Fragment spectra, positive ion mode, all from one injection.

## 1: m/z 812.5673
mz:126.023 I:2
mz:136.075 I:3
mz:184.075 I:6
mz:204.088 I:3
mz:229.154 I:2
mz:308.293 I:8 label:C20H38NO+
mz:313.265 I:3
mz:326.300 I:8
mz:480.276 I:4
mz:525.354 I:2
mz:534.519 I:7
mz:535.517 I:3
mz:552.386 I:2
mz:552.533 I:100 label:C35H70NO3+
mz:553.538 I:40
mz:554.537 I:6
mz:634.354 I:2
mz:650.502 I:5 label:C38H68NO7+
mz:810.556 I:2
mz:812.569 I:11 label:C41H83NO12P+ precursor
Annotation: Ion C41H83NO12P+, likely [M+H]+ of C41H82NO12P; structure open. RT = 10.7 min

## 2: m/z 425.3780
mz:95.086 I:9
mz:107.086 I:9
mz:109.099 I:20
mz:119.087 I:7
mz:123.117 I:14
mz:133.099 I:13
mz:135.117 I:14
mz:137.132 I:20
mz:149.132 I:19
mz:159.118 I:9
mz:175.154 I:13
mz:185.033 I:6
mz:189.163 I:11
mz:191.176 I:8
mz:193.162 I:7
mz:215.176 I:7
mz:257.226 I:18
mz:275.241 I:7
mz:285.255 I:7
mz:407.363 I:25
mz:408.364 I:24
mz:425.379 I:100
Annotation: The ion is C30H49O+. RT = 10.9 min

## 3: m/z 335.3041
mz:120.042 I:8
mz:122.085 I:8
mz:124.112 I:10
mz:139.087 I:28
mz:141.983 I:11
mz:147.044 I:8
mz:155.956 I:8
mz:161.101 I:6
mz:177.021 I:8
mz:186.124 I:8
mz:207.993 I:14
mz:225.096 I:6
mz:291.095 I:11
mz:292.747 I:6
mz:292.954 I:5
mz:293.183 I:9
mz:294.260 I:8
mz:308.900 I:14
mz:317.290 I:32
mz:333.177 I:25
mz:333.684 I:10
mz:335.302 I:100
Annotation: Tentative composition C21H39N2O+. A better scan would help confirm this. RT = 10.8 min

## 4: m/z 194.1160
mz:101.094 I:5
mz:135.043 I:46 label:C8H7O2+
mz:136.082 I:10
mz:165.099 I:11
mz:177.161 I:8
mz:194.117 I:100 label:C11H16NO2+ precursor
Annotation: The ion is C11H16NO2+. A better scan would help confirm this. RT = 10.5 min

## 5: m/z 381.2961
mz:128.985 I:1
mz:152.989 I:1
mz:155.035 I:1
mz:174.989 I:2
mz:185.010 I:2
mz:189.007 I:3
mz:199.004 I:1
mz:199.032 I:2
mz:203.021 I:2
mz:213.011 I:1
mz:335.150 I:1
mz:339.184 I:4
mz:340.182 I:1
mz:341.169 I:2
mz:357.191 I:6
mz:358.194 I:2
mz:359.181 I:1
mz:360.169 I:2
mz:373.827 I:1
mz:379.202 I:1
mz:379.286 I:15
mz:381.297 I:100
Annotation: Tentative composition C21H42NaO4+. A better scan would help confirm this. RT = 10.5 min

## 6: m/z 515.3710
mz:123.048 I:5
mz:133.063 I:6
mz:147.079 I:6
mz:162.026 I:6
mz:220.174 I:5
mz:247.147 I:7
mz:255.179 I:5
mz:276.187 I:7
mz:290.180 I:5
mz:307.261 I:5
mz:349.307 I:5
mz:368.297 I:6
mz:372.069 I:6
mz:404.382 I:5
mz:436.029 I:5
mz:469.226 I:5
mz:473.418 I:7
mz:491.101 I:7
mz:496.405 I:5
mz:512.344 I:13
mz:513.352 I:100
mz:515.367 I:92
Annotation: Tentative composition C30H52NaO5+. A better scan would help confirm this. RT = 10.7 min

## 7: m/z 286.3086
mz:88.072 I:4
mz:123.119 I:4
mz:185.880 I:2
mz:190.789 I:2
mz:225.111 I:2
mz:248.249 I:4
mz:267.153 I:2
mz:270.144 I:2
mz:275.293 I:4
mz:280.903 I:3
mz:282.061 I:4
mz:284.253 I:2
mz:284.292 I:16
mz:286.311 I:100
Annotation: Tentative composition C18H40NO+. A better scan would help confirm this. RT = 10.5 min

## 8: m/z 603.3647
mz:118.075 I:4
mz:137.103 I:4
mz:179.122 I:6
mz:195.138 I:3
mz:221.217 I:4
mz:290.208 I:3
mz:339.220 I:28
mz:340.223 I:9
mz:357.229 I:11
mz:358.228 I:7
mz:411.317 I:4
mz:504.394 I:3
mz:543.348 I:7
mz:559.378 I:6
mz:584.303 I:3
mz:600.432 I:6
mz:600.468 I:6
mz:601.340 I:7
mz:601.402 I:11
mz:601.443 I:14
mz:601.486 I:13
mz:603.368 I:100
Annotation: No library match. No confident formula. Neutral losses: CO2 to 559.378, C2H4O2 to 543.348. RT = 10.5 min

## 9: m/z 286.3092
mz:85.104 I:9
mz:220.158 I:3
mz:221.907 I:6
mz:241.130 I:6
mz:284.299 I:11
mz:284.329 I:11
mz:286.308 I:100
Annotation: Tentative composition C18H40NO+. A better scan would help confirm this. RT = 10.6 min

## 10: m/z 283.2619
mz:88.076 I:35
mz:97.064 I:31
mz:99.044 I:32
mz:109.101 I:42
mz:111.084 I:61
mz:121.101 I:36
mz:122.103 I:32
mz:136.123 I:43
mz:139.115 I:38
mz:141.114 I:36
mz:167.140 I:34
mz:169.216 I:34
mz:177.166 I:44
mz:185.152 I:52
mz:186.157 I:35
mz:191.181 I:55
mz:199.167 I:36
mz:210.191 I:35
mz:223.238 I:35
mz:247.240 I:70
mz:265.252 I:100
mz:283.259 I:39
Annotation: The ion is C18H35O2+. Some main peaks are unassigned, so the spectrum may be mixed. RT = 10.5 min

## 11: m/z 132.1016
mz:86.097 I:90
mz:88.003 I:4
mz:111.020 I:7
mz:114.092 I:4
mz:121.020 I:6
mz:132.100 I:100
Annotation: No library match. Candidate ion formulas, none certain: C6H14NO2+ (62% of fragment height). Top candidate: [M+H]+ of C6H13NO2. Assuming C6H14NO2+: assigned ions: 114.092 C6H12NO+, 86.097 C5H12N+. Neutral losses: CH2O2 to 86.097. RT = 10.8 min

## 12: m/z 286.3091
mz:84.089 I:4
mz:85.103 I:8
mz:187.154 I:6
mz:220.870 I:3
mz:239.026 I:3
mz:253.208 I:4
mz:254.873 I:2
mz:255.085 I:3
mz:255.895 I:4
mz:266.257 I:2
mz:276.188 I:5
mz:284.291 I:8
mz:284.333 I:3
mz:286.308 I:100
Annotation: Tentative composition C18H40NO+. A better scan would help confirm this. RT = 10.6 min

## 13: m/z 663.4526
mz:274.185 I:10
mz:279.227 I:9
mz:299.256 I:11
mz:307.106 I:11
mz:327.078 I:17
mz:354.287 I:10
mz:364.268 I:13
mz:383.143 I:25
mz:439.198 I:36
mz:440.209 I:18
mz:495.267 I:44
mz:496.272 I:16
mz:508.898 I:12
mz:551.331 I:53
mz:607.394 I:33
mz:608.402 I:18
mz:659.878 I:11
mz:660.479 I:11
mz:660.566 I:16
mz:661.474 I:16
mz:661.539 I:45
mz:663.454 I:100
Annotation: Ion C42H64O4P+, likely [M+H]+ of C42H63O4P; structure open. RT = 10.7 min

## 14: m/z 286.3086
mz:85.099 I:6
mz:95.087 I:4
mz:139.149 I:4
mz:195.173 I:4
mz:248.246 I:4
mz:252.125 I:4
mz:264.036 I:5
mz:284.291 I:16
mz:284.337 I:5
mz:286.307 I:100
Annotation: Tentative composition C18H40NO+. A better scan would help confirm this. RT = 10.6 min

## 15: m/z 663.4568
mz:125.137 I:8
mz:299.254 I:16
mz:327.074 I:25 label:C18H16O4P+
mz:367.155 I:10
mz:383.140 I:17 label:C22H24O4P+
mz:406.486 I:9
mz:439.201 I:38 label:C26H32O4P+
mz:495.262 I:69 label:C30H40O4P+
mz:524.488 I:10
mz:551.326 I:50 label:C34H48O4P+
mz:552.332 I:12
mz:607.393 I:40 label:C38H56O4P+
mz:608.390 I:9
mz:647.567 I:12
mz:659.847 I:9
mz:660.468 I:13
mz:660.500 I:16
mz:660.552 I:9
mz:660.830 I:9
mz:660.949 I:9
mz:661.534 I:49
mz:663.448 I:100 label:C42H64O4P+ precursor
Annotation: Ion C42H64O4P+, likely [M+H]+ of C42H63O4P; structure open. Class: Organic phosphoric acids and derivatives. RT = 10.8 min.
Structure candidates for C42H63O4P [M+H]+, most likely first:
  Tris(2,4-di-tert-butylphenyl)phosphate, CC(C)(C)c1ccc(OP(=O)(Oc2ccc(C(C)(C)C)cc2C(C)(C)C)Oc2ccc(C(C)(C)C)cc2C(C)(C)C)c(C(C)(C)C)c1: 43%
  tris(2,6-ditert-butylphenyl) phosphate, CC(C)(C)c1cccc(C(C)(C)C)c1OP(=O)(Oc1c(C(C)(C)C)cccc1C(C)(C)C)Oc1c(C(C)(C)C)cccc1C(C)(C)C: 8%
  not listed: 49%

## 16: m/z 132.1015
mz:86.097 I:100 label:C5H12N+
mz:87.102 I:3
mz:88.004 I:4
mz:106.015 I:3
mz:109.019 I:11
mz:110.019 I:4
mz:115.960 I:4
mz:120.020 I:6
mz:122.965 I:2
mz:132.102 I:73 label:C6H14NO2+ precursor
Annotation: Tentatively Leucine, CC(C)CC(N)C(=O)O or a related isomer (C6H13NO2, [M+H]+). Class: Carboxylic acids and derivatives. RT = 10.9 min.
Structure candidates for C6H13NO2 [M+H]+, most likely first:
  Leucine, CC(C)CC(N)C(=O)O: 51%
  Isoleucine, CCC(C)C(N)C(=O)O: 7%
  not listed: 42%

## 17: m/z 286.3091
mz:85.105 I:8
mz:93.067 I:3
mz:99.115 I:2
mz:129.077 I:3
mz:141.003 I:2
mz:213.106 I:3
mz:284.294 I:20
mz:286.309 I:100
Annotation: Tentative composition C18H40NO+. A better scan would help confirm this. RT = 10.5 min

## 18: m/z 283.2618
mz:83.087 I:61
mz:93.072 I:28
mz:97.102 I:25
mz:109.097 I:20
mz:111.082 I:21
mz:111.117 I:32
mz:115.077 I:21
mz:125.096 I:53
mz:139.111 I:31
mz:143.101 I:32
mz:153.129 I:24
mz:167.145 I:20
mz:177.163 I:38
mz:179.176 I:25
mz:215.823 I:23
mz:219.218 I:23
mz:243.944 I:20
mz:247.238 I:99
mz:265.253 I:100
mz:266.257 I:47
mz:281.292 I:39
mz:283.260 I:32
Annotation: The ion is C18H35O2+. RT = 10.5 min

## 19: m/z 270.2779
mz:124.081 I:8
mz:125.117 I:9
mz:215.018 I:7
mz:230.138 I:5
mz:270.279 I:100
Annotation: Tentative composition C17H36NO+. A better scan would help confirm this. RT = 10.9 min

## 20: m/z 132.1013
mz:86.097 I:100 label:C5H12N+
mz:88.006 I:3
mz:91.009 I:3
mz:100.009 I:3
mz:106.017 I:2
mz:110.019 I:2
mz:111.018 I:11
mz:112.015 I:2
mz:126.892 I:2
mz:132.101 I:64 label:C6H14NO2+ precursor
Annotation: Tentatively Leucine, CC(C)CC(N)C(=O)O or a related isomer (C6H13NO2, [M+H]+). A better scan would help confirm this. RT = 10.8 min.
Structure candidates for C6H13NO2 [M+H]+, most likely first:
  Leucine, CC(C)CC(N)C(=O)O: 67%
  Isoleucine, CCC(C)C(N)C(=O)O: 4%
  not listed: 29%

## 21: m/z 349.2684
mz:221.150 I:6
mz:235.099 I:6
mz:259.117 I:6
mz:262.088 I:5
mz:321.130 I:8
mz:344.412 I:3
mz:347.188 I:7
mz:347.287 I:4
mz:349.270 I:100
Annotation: Tentative composition C20H38NaO3+. This ion alone may not settle the call. RT = 10.6 min

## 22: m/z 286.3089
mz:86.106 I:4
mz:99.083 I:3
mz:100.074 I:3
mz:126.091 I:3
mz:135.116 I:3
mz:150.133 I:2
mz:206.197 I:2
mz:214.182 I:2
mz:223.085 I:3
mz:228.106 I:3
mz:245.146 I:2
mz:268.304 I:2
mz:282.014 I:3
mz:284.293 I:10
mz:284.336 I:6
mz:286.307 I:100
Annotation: Tentative composition C18H40NO+. A better scan would help confirm this. RT = 10.6 min

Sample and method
Species: Mus musculus
Instrument: maXis
Preparation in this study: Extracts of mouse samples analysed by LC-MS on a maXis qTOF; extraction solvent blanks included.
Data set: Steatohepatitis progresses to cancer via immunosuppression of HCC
Keywords: HCC, NAFLD, NASH
